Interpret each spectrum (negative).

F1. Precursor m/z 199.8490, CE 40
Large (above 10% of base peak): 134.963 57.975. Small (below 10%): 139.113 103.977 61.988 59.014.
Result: Unknown. It comes off at 9.8 min.

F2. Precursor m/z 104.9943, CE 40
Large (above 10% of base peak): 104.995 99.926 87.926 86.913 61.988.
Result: Reads as inorganic or metal-containing ion. It comes off at 9.8 min.

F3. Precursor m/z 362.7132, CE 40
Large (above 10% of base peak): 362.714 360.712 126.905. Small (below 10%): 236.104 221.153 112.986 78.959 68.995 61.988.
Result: Reads as inorganic or metal-containing ion. It comes off at 9.8 min.

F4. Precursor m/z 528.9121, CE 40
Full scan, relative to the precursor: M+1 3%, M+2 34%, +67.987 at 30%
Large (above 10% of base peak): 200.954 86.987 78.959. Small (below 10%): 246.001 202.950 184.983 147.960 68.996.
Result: Reads as inorganic or metal-containing ion. It comes off at 9.8 min.

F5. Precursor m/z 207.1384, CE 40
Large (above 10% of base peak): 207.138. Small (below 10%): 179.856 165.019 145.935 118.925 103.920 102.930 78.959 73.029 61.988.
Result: Tentative composition C13H19O2-. A better scan would help confirm this. The spectrum may be mixed. It comes off at 9.8 min.

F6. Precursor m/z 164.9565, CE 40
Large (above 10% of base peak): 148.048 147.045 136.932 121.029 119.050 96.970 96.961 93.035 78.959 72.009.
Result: Not annotated. The spectrum may be mixed. It comes off at 9.9 min.

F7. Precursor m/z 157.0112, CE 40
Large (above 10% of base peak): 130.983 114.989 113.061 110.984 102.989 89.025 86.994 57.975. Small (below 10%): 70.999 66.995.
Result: Tentative composition C4H6NaO5-. This ion alone may not settle the call. Some main peaks are unassigned, so the spectrum may be mixed. The spectrum may be mixed. It comes off at 9.9 min.

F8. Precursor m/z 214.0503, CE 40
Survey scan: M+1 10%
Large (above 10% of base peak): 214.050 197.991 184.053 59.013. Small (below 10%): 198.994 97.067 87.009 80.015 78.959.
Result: C12H8NO3-; most likely C12H9NO3 as [M-H]-. No structure assigned. It comes off at 9.9 min.

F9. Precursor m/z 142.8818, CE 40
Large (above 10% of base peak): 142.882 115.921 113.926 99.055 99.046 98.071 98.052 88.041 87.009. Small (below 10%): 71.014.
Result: No confident match or formula. The spectrum may be mixed. It comes off at 9.9 min.

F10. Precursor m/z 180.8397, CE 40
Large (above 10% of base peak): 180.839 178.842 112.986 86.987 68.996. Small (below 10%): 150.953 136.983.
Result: Reads as inorganic or metal-containing ion. It comes off at 9.9 min.

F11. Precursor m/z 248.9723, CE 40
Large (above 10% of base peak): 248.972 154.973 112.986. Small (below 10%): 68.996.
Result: Reads as inorganic or metal-containing ion. A better scan would help confirm this. The spectrum may be mixed. It comes off at 9.9 min.

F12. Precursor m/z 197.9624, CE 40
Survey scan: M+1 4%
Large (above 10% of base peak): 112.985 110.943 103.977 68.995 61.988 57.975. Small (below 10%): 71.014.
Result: Reads as inorganic or metal-containing ion. It comes off at 10.0 min.

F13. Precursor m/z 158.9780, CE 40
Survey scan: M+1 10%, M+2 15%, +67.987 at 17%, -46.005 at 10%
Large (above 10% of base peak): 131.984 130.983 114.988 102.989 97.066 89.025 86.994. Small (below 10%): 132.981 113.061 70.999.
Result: Losses from the precursor: CO to 130.983, CO2 to 114.988. It comes off at 10.0 min.

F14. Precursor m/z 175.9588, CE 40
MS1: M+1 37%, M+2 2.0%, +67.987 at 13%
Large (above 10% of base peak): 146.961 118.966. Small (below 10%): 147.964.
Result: Reads as inorganic or metal-containing ion. It comes off at 10.0 min.

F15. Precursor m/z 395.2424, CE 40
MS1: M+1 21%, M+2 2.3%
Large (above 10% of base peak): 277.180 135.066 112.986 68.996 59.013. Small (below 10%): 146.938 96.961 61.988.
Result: Formula candidates: C22H35O6-, score 0.70. Top candidate: [M-H]- of C22H36O6. Under C22H35O6-: fragments: 135.066 C5H11O4-, 59.013 C2H3O2-. It comes off at 10.0 min.

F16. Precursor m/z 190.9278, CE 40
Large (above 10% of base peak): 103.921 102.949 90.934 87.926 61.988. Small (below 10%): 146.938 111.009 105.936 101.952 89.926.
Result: Reads as inorganic or metal-containing ion. The spectrum may be mixed. It comes off at 10.0 min.

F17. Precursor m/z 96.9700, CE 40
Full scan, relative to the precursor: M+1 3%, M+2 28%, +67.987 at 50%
Large (above 10% of base peak): 96.970 [CH2ClO3- (precursor)] 78.959 [CClO2- loss of H2O].
Result: Tentative composition CH2ClO3-. It comes off at 10.0 min.

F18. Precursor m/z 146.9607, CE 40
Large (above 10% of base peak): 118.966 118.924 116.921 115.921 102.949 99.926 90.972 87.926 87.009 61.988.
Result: Reads as inorganic or metal-containing ion. The spectrum may be mixed. It comes off at 10.0 min.

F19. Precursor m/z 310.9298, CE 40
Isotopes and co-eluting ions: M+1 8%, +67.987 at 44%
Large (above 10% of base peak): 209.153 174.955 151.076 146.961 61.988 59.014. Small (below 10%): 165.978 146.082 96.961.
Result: Reads as inorganic or metal-containing ion. It comes off at 10.0 min.

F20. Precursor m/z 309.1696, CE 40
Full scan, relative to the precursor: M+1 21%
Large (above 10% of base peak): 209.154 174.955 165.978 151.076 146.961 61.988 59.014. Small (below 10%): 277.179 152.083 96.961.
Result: Tentative composition C17H25O5-. Some main peaks are unassigned, so the spectrum may be mixed. It comes off at 10.0 min.

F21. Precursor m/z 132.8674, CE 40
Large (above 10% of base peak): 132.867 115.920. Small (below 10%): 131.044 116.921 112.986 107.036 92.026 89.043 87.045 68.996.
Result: No annotation. It comes off at 10.0 min.

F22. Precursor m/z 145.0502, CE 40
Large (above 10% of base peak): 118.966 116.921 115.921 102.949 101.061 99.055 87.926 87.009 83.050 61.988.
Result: Tentative composition C6H9O4-. Some main peaks are unassigned, so the spectrum may be mixed. The spectrum may be mixed. It comes off at 10.0 min.

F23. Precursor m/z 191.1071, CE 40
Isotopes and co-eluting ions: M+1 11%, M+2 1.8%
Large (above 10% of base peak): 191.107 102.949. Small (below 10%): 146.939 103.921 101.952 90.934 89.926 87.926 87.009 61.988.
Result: Tentative composition C12H15O2-. It comes off at 10.0 min.

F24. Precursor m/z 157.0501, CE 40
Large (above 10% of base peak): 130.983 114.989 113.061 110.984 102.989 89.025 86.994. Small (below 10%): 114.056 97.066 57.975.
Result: Tentative composition C7H9O4-. Some main peaks are unassigned, so the spectrum may be mixed. The spectrum may be mixed. It comes off at 10.1 min.

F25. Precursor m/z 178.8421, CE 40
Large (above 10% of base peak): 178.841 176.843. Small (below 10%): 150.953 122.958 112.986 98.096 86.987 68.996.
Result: Reads as inorganic or metal-containing ion. It comes off at 10.1 min.

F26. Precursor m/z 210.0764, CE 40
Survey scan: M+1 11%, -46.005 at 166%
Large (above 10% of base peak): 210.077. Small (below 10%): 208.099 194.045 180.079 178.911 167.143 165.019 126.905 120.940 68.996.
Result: Ion formula C10H12NO4-; adduct and structure open. It comes off at 10.1 min.

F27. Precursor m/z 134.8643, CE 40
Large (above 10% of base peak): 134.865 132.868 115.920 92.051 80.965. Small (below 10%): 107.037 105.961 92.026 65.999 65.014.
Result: No confident match or formula. It comes off at 10.1 min.

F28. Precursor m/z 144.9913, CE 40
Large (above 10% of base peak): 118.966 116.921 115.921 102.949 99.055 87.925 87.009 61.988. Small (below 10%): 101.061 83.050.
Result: Unknown. The spectrum may be mixed. It comes off at 10.1 min.

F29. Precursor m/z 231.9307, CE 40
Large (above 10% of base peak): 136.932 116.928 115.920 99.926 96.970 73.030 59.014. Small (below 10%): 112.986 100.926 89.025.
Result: Reads as inorganic or metal-containing ion. It comes off at 10.1 min.

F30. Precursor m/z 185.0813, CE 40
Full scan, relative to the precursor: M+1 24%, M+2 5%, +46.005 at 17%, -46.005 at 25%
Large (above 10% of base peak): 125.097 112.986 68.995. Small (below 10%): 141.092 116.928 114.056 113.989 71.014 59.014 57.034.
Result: Not annotated. It comes off at 10.1 min.

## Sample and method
Organism: Caenorhabditis elegans
Sample metadata: method: negative mode; fraction: 4-4.5 min; treatment: heat shock; fractionation: fraction 4-4.5 min
Title: Heatshock response of C. elegans using IROA (II)
Repository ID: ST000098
